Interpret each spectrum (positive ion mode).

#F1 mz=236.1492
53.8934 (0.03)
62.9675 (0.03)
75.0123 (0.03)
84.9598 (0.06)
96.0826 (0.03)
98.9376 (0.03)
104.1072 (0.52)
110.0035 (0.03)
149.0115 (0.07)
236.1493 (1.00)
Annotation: Mass differences fit C5H8O4 to 104.1072. Low-mass fragments fit 104.1072 C5H14NO+. Tentative formulas, best first: C10H22NO5+ (29% of fragment height). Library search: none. Eluted at 73 s.

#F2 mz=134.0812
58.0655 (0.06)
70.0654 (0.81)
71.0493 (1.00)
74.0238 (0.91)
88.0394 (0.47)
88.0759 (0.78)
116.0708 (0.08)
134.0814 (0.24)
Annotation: Likely NC(CCCO)C(=O)O (C5H11NO3, [M+H]+). Likely class: Carboxylic acids and derivatives. Eluted at 81 s.
Ranked candidates for C5H11NO3 [M+H]+: NC(CCCO)C(=O)O, p=0.71 | something else, p=0.29
Peak assignments: 134.0814 = C5H12NO3+ (precursor) | 116.0708 = C5H10NO2+ | 88.0759 = C4H10NO+ | 88.0394 = C3H6NO2+ | 74.0238 = C2H4NO2+ | 71.0493 = C4H7O+ | 70.0654 = C4H8N+ | 58.0655 = C3H8N+

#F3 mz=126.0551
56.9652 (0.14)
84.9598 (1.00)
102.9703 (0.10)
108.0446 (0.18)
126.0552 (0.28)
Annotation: Ion C6H8NO2+, likely [M+H]+ of C6H7NO2; structure open. Much of the strong signal is not assigned to this ion. Eluted at 95 s.

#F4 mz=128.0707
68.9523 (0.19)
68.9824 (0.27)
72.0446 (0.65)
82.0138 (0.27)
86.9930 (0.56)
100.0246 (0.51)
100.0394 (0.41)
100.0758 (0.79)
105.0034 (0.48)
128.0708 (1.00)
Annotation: The ion is C6H10NO2+. Eluted at 201 s.

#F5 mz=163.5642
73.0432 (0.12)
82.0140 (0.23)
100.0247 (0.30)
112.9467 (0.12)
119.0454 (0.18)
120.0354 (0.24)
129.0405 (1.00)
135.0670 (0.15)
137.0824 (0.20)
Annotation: Formula: undetermined. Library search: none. Eluted at 315 s.

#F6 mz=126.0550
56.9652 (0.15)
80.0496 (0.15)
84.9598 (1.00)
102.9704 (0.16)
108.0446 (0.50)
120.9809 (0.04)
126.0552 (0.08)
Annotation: Ion C6H8NO2+, likely [M+H]+ of C6H7NO2; structure open. Much of the strong signal is not assigned to this ion. Eluted at 332 s.

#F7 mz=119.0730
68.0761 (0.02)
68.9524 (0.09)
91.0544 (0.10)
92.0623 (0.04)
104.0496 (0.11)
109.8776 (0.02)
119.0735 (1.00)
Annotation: Mass differences fit HCN to 92.0623. Low-mass fragments fit 104.0496 C7H6N+, 91.0544 C7H7+. Formula: undetermined. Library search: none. Eluted at 403 s.

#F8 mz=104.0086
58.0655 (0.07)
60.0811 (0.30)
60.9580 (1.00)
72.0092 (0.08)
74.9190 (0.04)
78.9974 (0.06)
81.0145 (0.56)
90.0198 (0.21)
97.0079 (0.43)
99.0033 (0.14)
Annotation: Formula: undetermined. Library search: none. Eluted at 468 s.

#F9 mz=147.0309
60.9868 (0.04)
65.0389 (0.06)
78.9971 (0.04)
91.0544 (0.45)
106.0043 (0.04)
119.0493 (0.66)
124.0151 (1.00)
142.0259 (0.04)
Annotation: Low-mass fragments fit 65.0389 C5H5+. Formula: undetermined. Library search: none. Eluted at 493 s.

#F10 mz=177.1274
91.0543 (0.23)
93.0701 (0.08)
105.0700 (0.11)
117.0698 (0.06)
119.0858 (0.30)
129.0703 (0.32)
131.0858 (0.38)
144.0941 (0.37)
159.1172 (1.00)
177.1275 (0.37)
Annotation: Ion C12H17O+, likely [M+H]+ of C12H16O; structure open. Eluted at 1026 s.
Peak assignments: 177.1275 = C12H17O+ (precursor) | 159.1172 = C12H15+ | 144.0941 = C11H12+• | 131.0858 = C10H11+ | 129.0703 = C10H9+ | 119.0858 = C9H11+ | 117.0698 = C9H9+ | 105.0700 = C8H9+ | 93.0701 = C7H9+ | 91.0543 = C7H7+

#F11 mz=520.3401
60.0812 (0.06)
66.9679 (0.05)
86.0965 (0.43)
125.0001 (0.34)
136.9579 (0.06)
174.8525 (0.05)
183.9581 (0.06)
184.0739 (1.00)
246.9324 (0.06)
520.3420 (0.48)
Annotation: Ion C26H51NO7P+, likely [M]+ of C26H51NO7P; structure open. Likely class: Glycerophospholipids. Eluted at 1062 s.
Peak assignments: 520.3420 = C26H51NO7P+ (precursor) | 184.0739 = C5H15NO4P+ | 125.0001 = C2H6O4P+ | 86.0965 = C5H12N+ | 60.0812 = C3H10N+

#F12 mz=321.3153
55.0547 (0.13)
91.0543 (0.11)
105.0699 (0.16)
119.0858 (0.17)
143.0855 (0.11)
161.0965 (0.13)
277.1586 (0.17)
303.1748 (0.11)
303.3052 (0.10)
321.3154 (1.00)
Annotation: Ion formula probably C22H41O+. Eluted at 1090 s.
Peak assignments: 321.3154 = C22H41O+ (precursor) | 303.3052 = C22H39+ | 119.0858 = C9H11+ | 105.0699 = C8H9+ | 91.0543 = C7H7+ | 55.0547 = C4H7+

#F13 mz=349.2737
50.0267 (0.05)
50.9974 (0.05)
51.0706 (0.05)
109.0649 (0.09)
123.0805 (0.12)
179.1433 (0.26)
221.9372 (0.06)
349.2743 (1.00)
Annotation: Ion formula probably C22H37O3+. Eluted at 1125 s.
Ranked candidates for C22H36O3 [M+H]+: 12,15-Epoxy-13,14-dimethyleicosa-10,12,14-trienoic acid, CCCCCc1oc(C=CCCCCCCCCC(=O)O)c(C)c1C, p=0.39 | C=CCC1(C(C)C)CCC(C)(C(O)CC(=O)C(C)=CCCC(=C)C)O1, p=0.03 | something else, p=0.58
Peak assignments: 349.2743 = C22H37O3+ (precursor) | 179.1433 = C12H19O+ | 123.0805 = C8H11O+ | 109.0649 = C7H9O+

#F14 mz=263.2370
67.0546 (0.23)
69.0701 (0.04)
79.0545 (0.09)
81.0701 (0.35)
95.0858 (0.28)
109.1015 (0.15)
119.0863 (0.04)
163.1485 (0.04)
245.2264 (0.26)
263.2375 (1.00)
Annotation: The ion is C18H31O+. Likely class: Fatty Acyls. Eluted at 1197 s.
Peak assignments: 263.2375 = C18H31O+ (precursor) | 245.2264 = C18H29+ | 163.1485 = C12H19+ | 119.0863 = C9H11+ | 109.1015 = C8H13+ | 95.0858 = C7H11+ | 81.0701 = C6H9+ | 79.0545 = C6H7+ | 69.0701 = C5H9+ | 67.0546 = C5H7+

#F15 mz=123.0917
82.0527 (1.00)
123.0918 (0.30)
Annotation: Ion C7H11N2+, likely [M+H]+ of C7H10N2; structure open. This scan alone may not settle the call. Eluted at 1200 s.

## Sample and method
Species: Camellia sinensis
MS platform: Thermo Q-Exactive Focus
Material: dark tea leaves
Dataset: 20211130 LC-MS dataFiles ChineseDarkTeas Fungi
